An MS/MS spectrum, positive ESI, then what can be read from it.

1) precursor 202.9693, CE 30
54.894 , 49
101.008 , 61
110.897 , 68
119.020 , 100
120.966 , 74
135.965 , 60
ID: Likely inorganic or metal-containing ion. The spectrum may be mixed. It comes off at 0.8 min.

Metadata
Species: Homo sapiens
Mass spectrometer: Thermo Q Exactive Orbitrap
Sample: clinical group: healthy control; extract: methanol; material: whole blood; method: reversed-phase C18, positive mode; disease state: Healthy control; chromatography: Reversed phase; Phenomenex Kinetex C18 (30 x 2.1mm,1.7um)
Data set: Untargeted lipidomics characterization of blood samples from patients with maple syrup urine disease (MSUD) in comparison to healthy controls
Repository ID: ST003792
